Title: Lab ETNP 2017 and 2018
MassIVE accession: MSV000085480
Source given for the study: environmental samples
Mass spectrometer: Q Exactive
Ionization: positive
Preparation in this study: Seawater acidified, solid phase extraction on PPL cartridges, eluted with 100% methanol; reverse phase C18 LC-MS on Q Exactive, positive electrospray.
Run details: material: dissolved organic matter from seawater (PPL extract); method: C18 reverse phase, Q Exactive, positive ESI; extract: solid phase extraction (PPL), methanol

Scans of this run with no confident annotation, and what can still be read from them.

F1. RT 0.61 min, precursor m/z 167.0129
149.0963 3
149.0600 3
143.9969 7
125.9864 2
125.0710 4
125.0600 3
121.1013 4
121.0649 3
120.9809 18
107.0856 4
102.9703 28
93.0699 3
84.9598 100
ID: Reads as inorganic or metal-containing ion.

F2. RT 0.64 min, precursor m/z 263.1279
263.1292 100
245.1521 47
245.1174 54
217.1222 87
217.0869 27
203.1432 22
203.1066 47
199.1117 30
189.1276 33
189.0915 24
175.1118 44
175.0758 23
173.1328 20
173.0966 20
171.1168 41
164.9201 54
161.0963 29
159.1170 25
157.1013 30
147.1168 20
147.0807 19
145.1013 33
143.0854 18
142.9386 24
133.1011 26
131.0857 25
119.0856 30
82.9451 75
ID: Mass differences fit H2O to 245.1174, CH2O2 to 217.1222, C2H4O2 to 203.1066, C2H2O3 to 189.1276. Likely formula C15H18O4 ([M+H]+, ion C15H19O4+).

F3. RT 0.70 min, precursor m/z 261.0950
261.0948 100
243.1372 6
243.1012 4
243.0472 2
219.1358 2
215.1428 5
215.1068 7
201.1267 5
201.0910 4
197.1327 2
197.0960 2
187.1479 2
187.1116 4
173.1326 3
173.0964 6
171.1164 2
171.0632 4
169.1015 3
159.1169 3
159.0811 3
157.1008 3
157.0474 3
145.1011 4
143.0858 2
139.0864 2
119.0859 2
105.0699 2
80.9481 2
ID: Fragments with one fitting formula: 173.1326 C13H17+, 169.1015 C13H13+, 159.1169 C12H15+, 157.1008 C12H13+, 145.1011 C11H13+, 143.0858 C11H11+, 139.0864 C7H11N2O+, 119.0859 C9H11+. No formula scored well. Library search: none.

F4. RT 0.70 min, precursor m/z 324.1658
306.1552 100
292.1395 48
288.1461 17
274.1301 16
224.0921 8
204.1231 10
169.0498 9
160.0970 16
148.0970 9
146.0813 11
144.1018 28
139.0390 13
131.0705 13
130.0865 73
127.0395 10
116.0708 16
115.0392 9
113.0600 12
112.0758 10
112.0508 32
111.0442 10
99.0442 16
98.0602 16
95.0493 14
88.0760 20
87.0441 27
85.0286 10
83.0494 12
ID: Mass differences fit H2O to 306.1552, CH4O to 292.1395, C6H12O6 to 144.1018. Ion formula C13H26NO8+; adduct and structure open. A better scan would help confirm this.

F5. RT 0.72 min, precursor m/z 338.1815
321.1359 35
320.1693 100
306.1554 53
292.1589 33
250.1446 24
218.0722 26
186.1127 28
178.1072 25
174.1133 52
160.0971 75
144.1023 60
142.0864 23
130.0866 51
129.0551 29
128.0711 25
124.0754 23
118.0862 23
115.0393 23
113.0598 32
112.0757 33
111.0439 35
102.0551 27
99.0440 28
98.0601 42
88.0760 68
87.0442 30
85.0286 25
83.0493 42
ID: Mass differences fit CH4O to 306.1554. Likely formula C14H27NO8 ([M+H]+, ion C14H28NO8+). Class: Organooxygen compounds.

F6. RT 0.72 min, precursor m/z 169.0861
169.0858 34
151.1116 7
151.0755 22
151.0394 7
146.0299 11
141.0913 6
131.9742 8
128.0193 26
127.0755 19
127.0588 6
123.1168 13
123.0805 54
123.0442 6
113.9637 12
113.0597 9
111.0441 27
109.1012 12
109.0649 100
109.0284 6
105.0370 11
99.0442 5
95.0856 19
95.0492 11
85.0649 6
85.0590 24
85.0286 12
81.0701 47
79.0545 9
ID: Mass differences fit H2O to 151.0755, C2H2O to 127.0755, C2H4O2 to 109.0649, C2H2O3 to 95.0856. Likely formula C9H12O3 ([M+H]+, ion C9H13O3+).
Ranked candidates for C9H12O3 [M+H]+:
- 3,5-dimethyl-5-(2-oxopropyl)furan-2-one, CC(=O)CC1(C)C=C(C)C(=O)O1 10%
- 3-methyl-2-(3-oxobutyl)-2H-furan-5-one, CC(=O)CCC1OC(=O)C=C1C 8%
- CC(=O)CC1(C)OC(C)=CC1=O (in silico) 4%
- not listed 78%

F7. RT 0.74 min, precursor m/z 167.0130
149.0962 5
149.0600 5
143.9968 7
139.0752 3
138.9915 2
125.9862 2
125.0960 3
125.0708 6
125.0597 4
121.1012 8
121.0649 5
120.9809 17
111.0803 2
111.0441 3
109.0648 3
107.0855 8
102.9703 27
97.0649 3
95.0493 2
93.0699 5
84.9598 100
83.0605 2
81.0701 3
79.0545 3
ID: Reads as inorganic or metal-containing ion.

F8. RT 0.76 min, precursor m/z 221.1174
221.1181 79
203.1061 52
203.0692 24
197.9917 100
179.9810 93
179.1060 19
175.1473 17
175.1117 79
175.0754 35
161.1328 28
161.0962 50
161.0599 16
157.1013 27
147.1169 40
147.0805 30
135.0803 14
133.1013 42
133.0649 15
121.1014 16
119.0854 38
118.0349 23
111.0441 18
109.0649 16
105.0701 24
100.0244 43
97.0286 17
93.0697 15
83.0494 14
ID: Mass differences fit H2O to 203.1061, CH2O2 to 175.1117, C2H4O2 to 161.0962, C2H2O3 to 147.1169. Best ion formula, uncertain: C13H17O3+.

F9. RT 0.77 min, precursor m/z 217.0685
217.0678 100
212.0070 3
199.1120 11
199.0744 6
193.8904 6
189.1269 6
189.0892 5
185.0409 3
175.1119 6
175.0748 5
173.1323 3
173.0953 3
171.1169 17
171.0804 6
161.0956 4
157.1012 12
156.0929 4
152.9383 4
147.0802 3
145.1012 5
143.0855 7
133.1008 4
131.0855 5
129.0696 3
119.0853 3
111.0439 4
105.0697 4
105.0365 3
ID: Best ion formula, uncertain: C7H14NaO6+. A better scan would help confirm this.

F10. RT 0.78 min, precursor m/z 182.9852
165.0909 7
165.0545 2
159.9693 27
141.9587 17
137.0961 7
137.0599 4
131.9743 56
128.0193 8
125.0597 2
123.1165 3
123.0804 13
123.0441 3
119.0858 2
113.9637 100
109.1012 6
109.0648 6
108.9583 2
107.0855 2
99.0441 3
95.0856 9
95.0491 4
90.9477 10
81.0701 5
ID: Reads as inorganic or metal-containing ion. A better scan would help confirm this.

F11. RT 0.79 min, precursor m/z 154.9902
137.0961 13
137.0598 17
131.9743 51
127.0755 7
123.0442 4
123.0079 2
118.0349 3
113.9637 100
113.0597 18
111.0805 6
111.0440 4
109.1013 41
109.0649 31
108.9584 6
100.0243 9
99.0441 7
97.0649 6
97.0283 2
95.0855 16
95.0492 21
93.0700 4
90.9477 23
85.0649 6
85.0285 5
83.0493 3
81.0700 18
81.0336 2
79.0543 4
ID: Likely iron adduct ion: FeC4H7N2O+.

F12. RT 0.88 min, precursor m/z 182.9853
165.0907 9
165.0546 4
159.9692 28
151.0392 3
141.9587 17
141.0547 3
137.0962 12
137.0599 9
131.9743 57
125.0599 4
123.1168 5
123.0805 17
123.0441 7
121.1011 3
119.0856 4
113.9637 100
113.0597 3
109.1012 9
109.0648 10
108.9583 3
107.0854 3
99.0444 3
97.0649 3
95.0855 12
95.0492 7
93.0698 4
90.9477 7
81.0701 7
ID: Likely iron adduct ion: FeC5H7N2O2+. A better scan would help confirm this.

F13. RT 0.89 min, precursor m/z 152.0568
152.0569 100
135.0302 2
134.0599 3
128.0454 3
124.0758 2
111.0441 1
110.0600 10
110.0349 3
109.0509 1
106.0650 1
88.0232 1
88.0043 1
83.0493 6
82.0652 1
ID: Mass differences fit NH3 to 135.0302. Ion formula C5H6N5O+; adduct and structure open.

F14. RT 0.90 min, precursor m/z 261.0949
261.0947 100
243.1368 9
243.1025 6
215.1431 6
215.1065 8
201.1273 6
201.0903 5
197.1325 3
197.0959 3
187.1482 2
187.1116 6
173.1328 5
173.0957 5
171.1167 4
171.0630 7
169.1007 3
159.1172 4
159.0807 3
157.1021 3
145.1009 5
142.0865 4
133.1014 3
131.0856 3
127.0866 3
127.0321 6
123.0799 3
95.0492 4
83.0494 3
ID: Best ion formula, uncertain: C9H18NaO7+. A better scan would help confirm this.

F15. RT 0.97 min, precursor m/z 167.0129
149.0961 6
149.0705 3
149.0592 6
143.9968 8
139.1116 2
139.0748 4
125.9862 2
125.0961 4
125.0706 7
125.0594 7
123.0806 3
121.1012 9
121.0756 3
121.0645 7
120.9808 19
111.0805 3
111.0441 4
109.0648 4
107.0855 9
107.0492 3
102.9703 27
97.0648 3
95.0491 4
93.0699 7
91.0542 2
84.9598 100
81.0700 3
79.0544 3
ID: Reads as inorganic or metal-containing ion. A better scan would help confirm this.

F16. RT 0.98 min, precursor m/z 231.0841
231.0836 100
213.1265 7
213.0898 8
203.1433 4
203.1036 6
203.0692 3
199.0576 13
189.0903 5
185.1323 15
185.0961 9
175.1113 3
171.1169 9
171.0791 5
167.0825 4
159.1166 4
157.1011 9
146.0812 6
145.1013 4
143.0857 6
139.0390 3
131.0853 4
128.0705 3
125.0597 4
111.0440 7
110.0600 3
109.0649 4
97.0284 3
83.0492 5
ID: Mass differences fit CH4O to 199.0576. Ion formula C8H16NaO6+; adduct and structure open. A better scan would help confirm this.

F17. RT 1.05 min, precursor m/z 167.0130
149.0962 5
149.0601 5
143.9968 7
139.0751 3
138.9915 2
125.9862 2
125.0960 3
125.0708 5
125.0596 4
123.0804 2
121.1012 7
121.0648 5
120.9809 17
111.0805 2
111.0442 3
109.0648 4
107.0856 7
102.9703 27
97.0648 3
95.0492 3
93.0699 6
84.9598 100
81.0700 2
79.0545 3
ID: Reads as inorganic or metal-containing ion.

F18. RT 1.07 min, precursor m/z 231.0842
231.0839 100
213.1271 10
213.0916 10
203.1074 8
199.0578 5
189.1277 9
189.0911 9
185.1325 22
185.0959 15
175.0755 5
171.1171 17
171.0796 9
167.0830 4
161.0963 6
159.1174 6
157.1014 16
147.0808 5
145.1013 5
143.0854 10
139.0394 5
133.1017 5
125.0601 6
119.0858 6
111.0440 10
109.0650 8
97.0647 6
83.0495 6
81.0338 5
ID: Mass differences fit CH4O to 199.0578. Ion formula C8H16NaO6+; adduct and structure open. A better scan would help confirm this.

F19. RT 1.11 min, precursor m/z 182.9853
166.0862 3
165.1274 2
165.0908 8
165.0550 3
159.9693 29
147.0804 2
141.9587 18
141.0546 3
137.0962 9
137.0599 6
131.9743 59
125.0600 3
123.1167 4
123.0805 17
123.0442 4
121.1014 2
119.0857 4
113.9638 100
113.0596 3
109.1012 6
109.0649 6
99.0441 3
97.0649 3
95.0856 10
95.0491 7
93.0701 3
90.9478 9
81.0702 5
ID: Likely iron adduct ion: FeC5H7N2O2+. A better scan would help confirm this.
